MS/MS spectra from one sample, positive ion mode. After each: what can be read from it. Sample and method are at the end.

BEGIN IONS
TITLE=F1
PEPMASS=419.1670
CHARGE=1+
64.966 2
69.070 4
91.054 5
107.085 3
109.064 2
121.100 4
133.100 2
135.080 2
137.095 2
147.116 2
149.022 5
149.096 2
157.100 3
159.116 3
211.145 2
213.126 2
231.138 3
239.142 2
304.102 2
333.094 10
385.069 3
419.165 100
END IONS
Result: Ion formula probably C20H28NaO8+. Elutes at 926 s.
Peaks: m/z 419.165 precursor; m/z 333.094 C15H18NaO7+ (C5H10O lost); m/z 239.142 C17H19O+; m/z 231.138 C15H19O2+; m/z 213.126 C15H17O+; m/z 159.116 C12H15+; m/z 157.100 C12H13+; m/z 149.096 C10H13O+; m/z 149.022 C8H5O3+; m/z 147.116 C11H15+; m/z 137.095 C9H13O+; m/z 135.080 C9H11O+; m/z 133.100 C10H13+; m/z 121.100 C9H13+; m/z 109.064 C7H9O+; m/z 107.085 C8H11+; m/z 91.054 C7H7+; m/z 69.070 C5H9+

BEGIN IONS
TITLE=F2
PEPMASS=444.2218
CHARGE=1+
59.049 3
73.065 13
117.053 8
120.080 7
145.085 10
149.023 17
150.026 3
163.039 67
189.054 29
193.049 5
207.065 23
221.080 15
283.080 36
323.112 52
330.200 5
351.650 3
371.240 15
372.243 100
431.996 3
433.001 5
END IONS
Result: Ion formula probably C21H34NO9+. Another ion of the same compound would help confirm this. Elutes at 900 s.
Peaks: m/z 283.080 C13H15O7+; m/z 221.080 C12H13O4+; m/z 207.065 C11H11O4+; m/z 193.049 C10H9O4+; m/z 189.054 C11H9O3+; m/z 163.039 C9H7O3+; m/z 149.023 C8H5O3+; m/z 145.085 C7H13O3+; m/z 117.053 C5H9O3+; m/z 73.065 C4H9O+

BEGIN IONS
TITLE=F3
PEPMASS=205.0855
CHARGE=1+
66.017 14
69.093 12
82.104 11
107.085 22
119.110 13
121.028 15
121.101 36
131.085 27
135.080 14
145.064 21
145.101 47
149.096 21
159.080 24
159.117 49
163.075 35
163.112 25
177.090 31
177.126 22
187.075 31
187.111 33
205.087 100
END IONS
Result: Ion formula C12H13O3+; adduct and structure open. Elutes at 6 s.
Peaks: m/z 205.087 precursor; m/z 187.075 C12H11O2+ (H2O lost); m/z 177.090 C11H13O2+ (CO lost); m/z 163.075 C10H11O2+ (C2H2O lost); m/z 159.080 C11H11O+ (CH2O2 lost); m/z 149.096 C10H13O+ (C2O2 lost); m/z 145.064 C10H9O+ (C2H4O2 lost); m/z 135.080 C9H11O+ (C3H2O2 lost); m/z 131.085 C10H11+ (C2H2O3 lost); m/z 121.101 C9H13+ (C3O3 lost); m/z 121.028 C7H5O2+ (C5H8O lost); m/z 107.085 C8H11+ (C4H2O3 lost)

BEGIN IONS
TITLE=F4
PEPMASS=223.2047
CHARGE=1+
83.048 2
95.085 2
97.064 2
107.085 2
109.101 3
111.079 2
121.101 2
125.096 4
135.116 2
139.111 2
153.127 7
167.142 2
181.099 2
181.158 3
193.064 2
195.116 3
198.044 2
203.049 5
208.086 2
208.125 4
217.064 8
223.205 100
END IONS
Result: Likely formula C15H26O ([M+H]+, ion C15H27O+). Elutes at 1204 s.

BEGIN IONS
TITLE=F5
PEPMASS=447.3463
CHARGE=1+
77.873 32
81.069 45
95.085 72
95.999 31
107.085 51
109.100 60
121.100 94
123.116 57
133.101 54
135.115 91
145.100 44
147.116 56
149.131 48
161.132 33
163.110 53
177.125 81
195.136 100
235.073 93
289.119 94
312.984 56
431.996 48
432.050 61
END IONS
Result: Ion formula C28H47O4+; adduct and structure open. Elutes at 1276 s.

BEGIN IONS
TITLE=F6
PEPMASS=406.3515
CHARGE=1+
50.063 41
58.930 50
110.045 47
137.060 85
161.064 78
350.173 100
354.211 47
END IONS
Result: Ion formula probably C22H48NO5+. Another ion of the same compound would help confirm this. Elutes at 1244 s.

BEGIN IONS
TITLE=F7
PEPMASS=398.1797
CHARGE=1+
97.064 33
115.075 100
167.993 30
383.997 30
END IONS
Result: Ion formula probably C19H28NO8+. Elutes at 824 s.
Peaks: m/z 115.075 C6H11O2+; m/z 97.064 C6H9O+

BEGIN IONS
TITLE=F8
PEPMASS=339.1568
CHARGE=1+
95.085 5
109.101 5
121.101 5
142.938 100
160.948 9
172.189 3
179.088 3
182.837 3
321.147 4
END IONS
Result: Low-mass fragments fit 121.101 C9H13+, 95.085 C7H11+. No confident formula. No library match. Elutes at 1296 s.

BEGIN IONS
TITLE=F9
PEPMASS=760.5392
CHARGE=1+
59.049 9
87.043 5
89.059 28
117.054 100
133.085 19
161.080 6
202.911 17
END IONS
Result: Tentatively CCCCCCCCCCCCOCCOCCOCCOCCOCCOCCOCCOCCOCCOCCOCCOCC(=O)OC or a related isomer (C37H74O14, [M+NH4]+). Class: Carboxylic acids and derivatives. Elutes at 1189 s.
Peaks: m/z 161.080 C7H13O4+; m/z 133.085 C6H13O3+; m/z 117.054 C5H9O3+; m/z 89.059 C4H9O2+; m/z 87.043 C4H7O2+; m/z 59.049 C3H7O+
Structure candidates for C37H74O14 [M+NH4]+, most likely first: CCCCCCCCCCCCOCCOCCOCCOCCOCCOCCOCCOCCOCCOCCOCCOCC(=O)OC: 31%; other: 69%

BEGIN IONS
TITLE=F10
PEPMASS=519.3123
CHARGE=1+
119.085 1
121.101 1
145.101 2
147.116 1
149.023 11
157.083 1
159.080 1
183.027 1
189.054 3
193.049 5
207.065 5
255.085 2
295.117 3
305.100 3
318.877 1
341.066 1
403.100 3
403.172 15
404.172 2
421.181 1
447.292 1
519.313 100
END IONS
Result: Ion formula probably C24H48NaO10+. This spectrum alone may not be enough to confirm it. Elutes at 863 s.
Peaks: m/z 519.313 precursor; m/z 447.292 C21H44NaO8+ (C3H4O2 lost); m/z 255.085 C12H15O6+; m/z 207.065 C11H11O4+; m/z 193.049 C10H9O4+; m/z 189.054 C11H9O3+; m/z 159.080 C11H11O+; m/z 157.083 C6H14NaO3+; m/z 149.023 C8H5O3+; m/z 147.116 C11H15+; m/z 145.101 C11H13+; m/z 121.101 C9H13+; m/z 119.085 C9H11+
Structure candidates for C24H48O10 [M+Na]+, most likely first: CCCCCCCOCCOCCOCCOCCOCCOCCOCCOCCC(=O)O: 18%; CC(O)COC(C)COC(C)COC(C)COC(C)COC(C)COC(C)COCCC(=O)O: 3%; other: 79%

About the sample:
Source given for the study: environmental samples
Instrument: Q Exactive
Study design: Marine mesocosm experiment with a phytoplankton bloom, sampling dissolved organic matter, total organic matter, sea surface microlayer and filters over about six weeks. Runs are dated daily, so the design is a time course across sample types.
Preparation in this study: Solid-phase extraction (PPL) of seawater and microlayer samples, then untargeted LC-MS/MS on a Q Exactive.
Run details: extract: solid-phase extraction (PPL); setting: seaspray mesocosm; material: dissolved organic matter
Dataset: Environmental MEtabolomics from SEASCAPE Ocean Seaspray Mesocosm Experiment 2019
Tags: Environmental Metabolomics, Seaspray Aerosol, DOM, Dissolved Organic Matter, Exometabolome
